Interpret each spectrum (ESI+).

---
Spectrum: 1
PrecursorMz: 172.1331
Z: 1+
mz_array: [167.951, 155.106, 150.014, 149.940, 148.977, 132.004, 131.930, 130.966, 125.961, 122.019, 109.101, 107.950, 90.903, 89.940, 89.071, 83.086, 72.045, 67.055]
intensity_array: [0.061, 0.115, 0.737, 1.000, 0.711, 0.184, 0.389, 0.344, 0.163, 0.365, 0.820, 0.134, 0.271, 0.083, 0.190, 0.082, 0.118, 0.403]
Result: Tentative composition C9H18NO2+. Much of the strong signal is not assigned to this ion. Retention 2.0 min.

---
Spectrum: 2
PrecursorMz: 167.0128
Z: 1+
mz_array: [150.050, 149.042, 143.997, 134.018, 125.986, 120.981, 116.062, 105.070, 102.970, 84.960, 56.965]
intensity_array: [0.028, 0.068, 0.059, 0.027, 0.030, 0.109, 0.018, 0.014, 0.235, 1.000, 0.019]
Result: Reads as calcium adduct ion (CaC5H7N2O2+). Estimated probability 0.89. Retention 2.0 min.

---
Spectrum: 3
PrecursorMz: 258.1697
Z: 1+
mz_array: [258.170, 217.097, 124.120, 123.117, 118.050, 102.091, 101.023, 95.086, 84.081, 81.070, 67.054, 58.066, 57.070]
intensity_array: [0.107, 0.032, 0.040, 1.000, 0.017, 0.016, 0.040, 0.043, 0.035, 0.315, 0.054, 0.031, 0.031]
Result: Ion C13H24NO4+, likely [M+NH4]+ of C13H20O4; structure open. Estimated probability 0.81. Retention 2.0 min.
Peak formulas, by exact mass: 258.170 precursor; 123.117 C9H15+ (C4H9NO4 lost); 95.086 C7H11+ (C6H13NO4 lost); 81.070 C6H9+ (C7H15NO4 lost); 67.054 C5H7+ (C8H17NO4 lost)

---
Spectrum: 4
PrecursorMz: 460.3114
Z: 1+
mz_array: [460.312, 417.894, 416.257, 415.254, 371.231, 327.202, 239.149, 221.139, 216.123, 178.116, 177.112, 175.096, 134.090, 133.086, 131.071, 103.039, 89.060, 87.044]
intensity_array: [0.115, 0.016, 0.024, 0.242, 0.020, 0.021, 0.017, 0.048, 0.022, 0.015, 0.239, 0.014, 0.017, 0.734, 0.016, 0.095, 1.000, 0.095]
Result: Tentatively PEG-10EO, CCOCCOCCOCCOCCOCCOCCOCCOCCOCCO (C20H42O10, [M+NH4]+). Class: Organooxygen compounds. Estimated probability 0.55. Retention 1.9 min.
Peak formulas, by exact mass: 460.312 precursor; 415.254 C18H39O10+ (C2H7N lost); 221.139 C10H21O5+; 177.112 C8H17O4+; 133.086 C6H13O3+; 103.039 C4H7O3+; 89.060 C4H9O2+; 87.044 C4H7O2+
Ranked candidates for C20H42O10 [M+NH4]+: PEG-10EO, CCOCCOCCOCCOCCOCCOCCOCCOCCOCCO, p=55%; none of these, p=45%

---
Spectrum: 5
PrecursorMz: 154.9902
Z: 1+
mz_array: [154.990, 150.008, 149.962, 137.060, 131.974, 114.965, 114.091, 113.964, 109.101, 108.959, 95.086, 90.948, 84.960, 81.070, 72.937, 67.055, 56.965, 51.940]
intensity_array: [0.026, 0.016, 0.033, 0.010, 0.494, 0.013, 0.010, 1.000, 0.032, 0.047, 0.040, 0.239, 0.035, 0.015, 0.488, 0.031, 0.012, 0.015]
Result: Reads as inorganic or metal-containing ion. Estimated probability 0.80. Retention 1.8 min.

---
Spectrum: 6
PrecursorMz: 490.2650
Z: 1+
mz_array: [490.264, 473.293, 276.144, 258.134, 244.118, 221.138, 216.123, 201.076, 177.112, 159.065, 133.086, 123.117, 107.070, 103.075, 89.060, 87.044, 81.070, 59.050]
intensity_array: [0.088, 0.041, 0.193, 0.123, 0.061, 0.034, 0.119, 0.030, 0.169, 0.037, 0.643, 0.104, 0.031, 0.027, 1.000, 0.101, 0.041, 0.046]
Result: Tentative composition C23H40NO10+. Estimated probability 0.82. Retention 2.1 min.
Peak formulas, by exact mass: 490.264 precursor; 276.144 C12H22NO6+; 258.134 C12H20NO5+; 244.118 C11H18NO5+; 216.123 C10H18NO4+; 177.112 C8H17O4+; 133.086 C6H13O3+; 123.117 C9H15+; 89.060 C4H9O2+; 87.044 C4H7O2+; 81.070 C6H9+; 59.050 C3H7O+

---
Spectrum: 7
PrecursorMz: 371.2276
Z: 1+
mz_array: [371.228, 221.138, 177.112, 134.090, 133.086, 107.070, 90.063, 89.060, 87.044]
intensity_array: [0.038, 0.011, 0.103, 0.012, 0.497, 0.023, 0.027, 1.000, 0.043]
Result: Likely Octaethylene glycol, OCCOCCOCCOCCOCCOCCOCCOCCO (C16H34O9, [M+H]+). Class: Organooxygen compounds. Estimated probability 0.74. Retention 1.8 min.
Peak formulas, by exact mass: 371.228 precursor; 177.112 C8H17O4+ (piece *CCOCCOCCOCCO); 133.086 C6H13O3+ (piece *CCOCCOCCO); 89.060 C4H9O2+ (piece *CCOCCO); 87.044 C4H7O2+
Ranked candidates for C16H34O9 [M+H]+: Octaethylene glycol, OCCOCCOCCOCCOCCOCCOCCOCCO, p=74%; none of these, p=26%

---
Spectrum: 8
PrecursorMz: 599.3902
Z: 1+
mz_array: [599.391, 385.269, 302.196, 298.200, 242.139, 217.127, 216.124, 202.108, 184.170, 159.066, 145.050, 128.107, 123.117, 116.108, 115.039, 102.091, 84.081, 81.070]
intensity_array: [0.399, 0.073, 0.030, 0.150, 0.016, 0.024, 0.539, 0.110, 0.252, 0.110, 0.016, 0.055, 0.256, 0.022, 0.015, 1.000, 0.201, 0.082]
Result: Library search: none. Candidate ion formulas, none certain: C31H55N2O9+, score 0.13. Fragments with one fitting formula: 123.117 C9H15+, 84.081 C5H10N+, 81.070 C6H9+. Retention 2.1 min.

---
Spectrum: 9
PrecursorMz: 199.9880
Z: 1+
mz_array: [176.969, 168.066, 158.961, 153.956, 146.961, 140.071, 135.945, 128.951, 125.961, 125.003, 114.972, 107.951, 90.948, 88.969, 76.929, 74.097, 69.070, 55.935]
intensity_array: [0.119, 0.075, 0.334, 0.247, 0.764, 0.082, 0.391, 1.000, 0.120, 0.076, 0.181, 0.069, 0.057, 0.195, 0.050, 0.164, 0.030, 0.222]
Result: Reads as inorganic or metal-containing ion. Estimated probability 0.80. Retention 1.9 min.

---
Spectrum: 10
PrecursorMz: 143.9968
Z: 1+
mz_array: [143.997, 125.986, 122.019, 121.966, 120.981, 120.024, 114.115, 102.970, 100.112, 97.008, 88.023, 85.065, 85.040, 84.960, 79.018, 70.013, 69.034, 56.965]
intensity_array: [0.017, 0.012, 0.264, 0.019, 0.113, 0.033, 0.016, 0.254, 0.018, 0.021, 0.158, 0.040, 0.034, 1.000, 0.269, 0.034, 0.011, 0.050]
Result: Reads as inorganic or metal-containing ion. This scan alone may not settle the call. Estimated probability 0.76. Retention 1.9 min.

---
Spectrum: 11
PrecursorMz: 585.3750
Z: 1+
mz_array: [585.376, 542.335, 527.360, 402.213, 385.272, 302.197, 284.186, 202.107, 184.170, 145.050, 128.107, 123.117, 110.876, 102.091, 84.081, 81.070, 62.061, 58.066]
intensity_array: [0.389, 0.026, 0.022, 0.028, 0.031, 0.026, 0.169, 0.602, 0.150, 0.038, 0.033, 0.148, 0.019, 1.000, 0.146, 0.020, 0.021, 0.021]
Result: Tentative composition C30H53N2O9+. Estimated probability 0.69. Retention 1.9 min.
Peak formulas, by exact mass: 585.376 precursor; 284.186 C15H26NO4+; 202.107 C9H16NO4+; 184.170 C11H22NO+; 123.117 C9H15+; 102.091 C5H12NO+; 84.081 C5H10N+
Ranked candidates for C30H52N2O9 [M+H]+: CC1(C)CC(OC(=O)CCC(=O)OC2CC(C)(C)N(CCOC(=O)CCC(=O)O)C(C)(C)C2)CC(C)(C)N1CCO (in silico), p=10%; none of these, p=90%

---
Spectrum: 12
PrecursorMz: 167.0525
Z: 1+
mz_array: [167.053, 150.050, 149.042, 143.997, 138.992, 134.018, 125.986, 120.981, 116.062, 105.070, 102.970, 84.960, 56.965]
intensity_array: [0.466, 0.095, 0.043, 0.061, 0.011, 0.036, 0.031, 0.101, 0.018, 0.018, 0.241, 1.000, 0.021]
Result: The ion is C9H11OS+. This scan alone may not settle the call. Much of the strong signal is not assigned to this ion. Retention 1.9 min.

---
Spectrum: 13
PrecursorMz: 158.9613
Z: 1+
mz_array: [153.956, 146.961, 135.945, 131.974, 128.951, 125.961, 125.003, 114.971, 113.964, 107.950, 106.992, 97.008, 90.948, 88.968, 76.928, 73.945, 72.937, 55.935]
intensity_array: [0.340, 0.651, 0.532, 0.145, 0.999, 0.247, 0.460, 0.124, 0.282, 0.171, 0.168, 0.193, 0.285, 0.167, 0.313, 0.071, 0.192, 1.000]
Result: Reads as inorganic or metal-containing ion. Estimated probability 0.80. Retention 2.0 min.

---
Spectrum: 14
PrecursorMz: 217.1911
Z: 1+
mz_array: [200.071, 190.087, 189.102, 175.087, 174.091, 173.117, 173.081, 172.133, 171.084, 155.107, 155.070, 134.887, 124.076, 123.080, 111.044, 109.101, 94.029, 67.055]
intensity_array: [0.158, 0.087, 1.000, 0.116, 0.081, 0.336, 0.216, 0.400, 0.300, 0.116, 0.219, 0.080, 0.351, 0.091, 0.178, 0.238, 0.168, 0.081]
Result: Tentative composition C11H25N2O2+. This scan alone may not settle the call. Retention 2.0 min.

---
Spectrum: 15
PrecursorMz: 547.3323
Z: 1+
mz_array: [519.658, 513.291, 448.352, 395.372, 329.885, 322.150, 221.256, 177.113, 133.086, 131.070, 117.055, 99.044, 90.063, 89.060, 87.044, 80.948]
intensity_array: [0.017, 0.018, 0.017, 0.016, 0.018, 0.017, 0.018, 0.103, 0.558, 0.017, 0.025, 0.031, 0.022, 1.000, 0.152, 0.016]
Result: Likely dodecaethylene glycol, OCCOCCOCCOCCOCCOCCOCCOCCOCCOCCOCCOCCO (C24H50O13, [M+H]+). Class: Organooxygen compounds. Estimated probability 0.83. Retention 2.1 min.
Peak formulas, by exact mass: 177.113 C8H17O4+ (piece *CCOCCOCCOCCO); 133.086 C6H13O3+ (piece *CCOCCOCCO); 89.060 C4H9O2+ (piece *CCOCCO); 87.044 C4H7O2+
Ranked candidates for C24H50O13 [M+H]+: dodecaethylene glycol, OCCOCCOCCOCCOCCOCCOCCOCCOCCOCCOCCOCCO, p=83%; none of these, p=17%

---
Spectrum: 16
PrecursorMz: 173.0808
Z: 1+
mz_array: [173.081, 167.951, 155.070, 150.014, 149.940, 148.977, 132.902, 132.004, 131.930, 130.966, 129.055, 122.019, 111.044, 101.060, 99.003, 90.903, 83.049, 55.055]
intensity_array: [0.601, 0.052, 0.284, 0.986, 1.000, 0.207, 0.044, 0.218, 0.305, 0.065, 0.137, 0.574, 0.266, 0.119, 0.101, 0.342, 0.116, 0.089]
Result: The ion is C8H13O4+. May be an in-source fragment. Much of the strong signal is not assigned to this ion. Retention 2.1 min.

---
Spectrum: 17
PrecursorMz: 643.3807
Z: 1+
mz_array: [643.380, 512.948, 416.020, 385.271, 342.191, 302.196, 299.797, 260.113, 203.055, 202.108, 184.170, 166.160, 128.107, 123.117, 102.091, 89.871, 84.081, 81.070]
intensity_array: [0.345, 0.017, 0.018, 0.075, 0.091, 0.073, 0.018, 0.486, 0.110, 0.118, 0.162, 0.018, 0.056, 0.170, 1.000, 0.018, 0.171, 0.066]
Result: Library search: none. No formula scored well. Fragments with one fitting formula: 128.107 C7H14NO+, 123.117 C9H15+, 84.081 C5H10N+, 81.070 C6H9+. Retention 1.9 min.

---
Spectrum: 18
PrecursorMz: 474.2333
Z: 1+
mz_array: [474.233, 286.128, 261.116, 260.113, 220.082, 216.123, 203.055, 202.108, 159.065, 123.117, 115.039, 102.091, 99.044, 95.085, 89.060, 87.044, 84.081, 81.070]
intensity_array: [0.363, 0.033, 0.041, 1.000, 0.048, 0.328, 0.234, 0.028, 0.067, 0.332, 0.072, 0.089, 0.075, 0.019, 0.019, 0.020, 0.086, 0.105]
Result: Tentative composition C22H36NO10+. Estimated probability 0.70. Retention 2.0 min.
Peak formulas, by exact mass: 474.233 precursor; 260.113 C11H18NO6+; 220.082 C8H14NO6+; 216.123 C10H18NO4+; 203.055 C8H11O6+; 159.065 C7H11O4+; 123.117 C9H15+; 115.039 C5H7O3+; 102.091 C5H12NO+; 99.044 C5H7O2+; 84.081 C5H10N+; 81.070 C6H9+

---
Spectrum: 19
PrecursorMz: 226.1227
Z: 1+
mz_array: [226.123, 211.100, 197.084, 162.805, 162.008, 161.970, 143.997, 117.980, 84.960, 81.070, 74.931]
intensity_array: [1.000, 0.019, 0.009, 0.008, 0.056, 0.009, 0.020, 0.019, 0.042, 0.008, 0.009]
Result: Tentative composition C15H16NO+. This scan alone may not settle the call. Retention 2.1 min.

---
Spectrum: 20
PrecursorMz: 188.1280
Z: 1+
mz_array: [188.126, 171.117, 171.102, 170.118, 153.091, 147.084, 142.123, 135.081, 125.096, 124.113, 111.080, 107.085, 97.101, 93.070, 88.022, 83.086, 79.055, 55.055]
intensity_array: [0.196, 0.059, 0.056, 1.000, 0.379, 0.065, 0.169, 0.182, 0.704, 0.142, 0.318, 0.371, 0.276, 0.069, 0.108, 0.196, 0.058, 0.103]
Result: Tentatively 9-amino-9-oxononanoic acid, NC(=O)CCCCCCCC(=O)O (C9H17NO3, [M+H]+). Class: Fatty Acyls. Estimated probability 0.51. Retention 1.9 min.
Peak formulas, by exact mass: 188.126 precursor; 171.102 C9H15O3+ (NH3 lost); 170.118 C9H16NO2+ (H2O lost); 153.091 C9H13O2+ (H2O + NH3 lost); 142.123 C8H16NO+ (CH2O2 lost); 135.081 C9H11O+ (2 H2O + NH3 lost); 125.096 C8H13O+ (CH5NO2 lost); 124.113 C8H14N+ (CH2O2 + H2O lost); 111.080 C7H11O+ (C2H7NO2 lost); 107.085 C8H11+ (CH7NO3 lost); 97.101 C7H13+ (C2H5NO3 lost); 93.070 C7H9+ (C2H9NO3 lost); 83.086 C6H11+ (C3H7NO3 lost); 79.055 C6H7+ (C3H11NO3 lost); 55.055 C4H7+ (C5H11NO3 lost)
Ranked candidates for C9H17NO3 [M+H]+: 9-amino-9-oxononanoic acid, NC(=O)CCCCCCCC(=O)O, p=51%; 8-amino-7-oxononanoic acid, CC(N)C(=O)CCCCCC(=O)O, p=7%; 8-amino-2-methyl-8-oxooctanoic acid, CC(CCCCCC(N)=O)C(=O)O, p=5%; none of these, p=37%

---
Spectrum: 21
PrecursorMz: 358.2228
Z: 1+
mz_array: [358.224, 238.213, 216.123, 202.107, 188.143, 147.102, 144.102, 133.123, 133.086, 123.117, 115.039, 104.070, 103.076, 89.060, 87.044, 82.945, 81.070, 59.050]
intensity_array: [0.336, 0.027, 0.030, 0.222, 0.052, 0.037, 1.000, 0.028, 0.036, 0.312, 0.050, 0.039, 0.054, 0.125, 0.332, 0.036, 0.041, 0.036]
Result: Tentative composition C18H32NO6+. Estimated probability 0.53. Retention 1.9 min.
Peak formulas, by exact mass: 358.224 precursor; 202.107 C9H16NO4+ (C9H16O2 lost); 188.143 C13H18N+ (C5H14O6 lost); 144.102 C7H14NO2+; 123.117 C9H15+; 115.039 C5H7O3+; 103.076 C5H11O2+; 89.060 C4H9O2+; 87.044 C4H7O2+; 81.070 C6H9+

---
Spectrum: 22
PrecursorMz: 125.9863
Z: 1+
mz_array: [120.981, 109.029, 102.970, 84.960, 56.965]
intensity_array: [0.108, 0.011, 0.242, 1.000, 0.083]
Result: Reads as calcium adduct ion (CaC3H4NO2+). Estimated probability 0.65. Retention 2.1 min.

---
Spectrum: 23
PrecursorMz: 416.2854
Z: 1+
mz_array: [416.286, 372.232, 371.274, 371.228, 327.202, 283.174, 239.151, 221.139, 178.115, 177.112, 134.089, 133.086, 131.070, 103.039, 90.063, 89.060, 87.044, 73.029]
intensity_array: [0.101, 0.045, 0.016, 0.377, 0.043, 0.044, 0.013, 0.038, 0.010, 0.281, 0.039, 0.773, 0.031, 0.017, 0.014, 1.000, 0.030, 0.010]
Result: Ion C18H42NO9+, likely [M+NH4]+ of C18H38O9; structure open. Class: Organooxygen compounds. Estimated probability 0.84. Retention 1.8 min.
Peak formulas, by exact mass: 416.286 precursor; 371.228 C16H35O9+ (C2H7N lost); 327.202 C14H31O8+ (C4H11NO lost); 283.174 C12H27O7+ (C6H15NO2 lost); 177.112 C8H17O4+; 133.086 C6H13O3+; 89.060 C4H9O2+
Ranked candidates for C18H38O9 [M+NH4]+: 3,6,9,12,15,18,21,24-octaoxahexacosan-1-ol, CCOCCOCCOCCOCCOCCOCCOCCOCCO, p=41%; none of these, p=59%

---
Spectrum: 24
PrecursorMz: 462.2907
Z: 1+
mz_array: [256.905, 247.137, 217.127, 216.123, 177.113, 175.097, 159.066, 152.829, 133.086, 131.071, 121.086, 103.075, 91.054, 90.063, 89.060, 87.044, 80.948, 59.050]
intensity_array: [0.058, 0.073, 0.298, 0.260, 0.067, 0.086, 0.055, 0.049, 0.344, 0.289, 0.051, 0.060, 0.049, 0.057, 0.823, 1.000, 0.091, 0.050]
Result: Tentative composition C19H44NO11+. This ion alone may not settle the call. Estimated probability 0.53. Retention 1.9 min.
Peak formulas, by exact mass: 216.123 C10H18NO4+; 177.113 C8H17O4+; 175.097 C8H15O4+; 159.066 C7H11O4+; 133.086 C6H13O3+; 131.071 C6H11O3+; 121.086 C5H13O3+; 103.075 C5H11O2+; 91.054 C7H7+; 89.060 C4H9O2+; 87.044 C4H7O2+; 59.050 C3H7O+

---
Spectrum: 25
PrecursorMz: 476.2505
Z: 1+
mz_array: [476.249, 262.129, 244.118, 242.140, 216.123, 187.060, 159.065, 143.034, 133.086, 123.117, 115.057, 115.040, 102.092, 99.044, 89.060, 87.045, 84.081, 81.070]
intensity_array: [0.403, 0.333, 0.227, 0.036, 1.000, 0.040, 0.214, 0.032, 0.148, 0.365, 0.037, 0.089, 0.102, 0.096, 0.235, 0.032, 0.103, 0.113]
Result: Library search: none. Candidate ion formulas, none certain: C22H38NO10+, score 0.36. Fragments with one fitting formula: 123.117 C9H15+, 115.040 C5H7O3+, 102.092 C5H12NO+, 99.044 C5H7O2+, 89.060 C4H9O2+, 84.081 C5H10N+, 81.070 C6H9+. Retention 1.9 min.

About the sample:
Source given for the study: environmental samples
Mass spectrometer: Q Exactive
Preparation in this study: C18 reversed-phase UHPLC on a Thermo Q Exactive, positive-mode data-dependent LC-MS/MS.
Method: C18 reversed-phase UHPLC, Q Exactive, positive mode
Study: EMP 500 Metabolomics
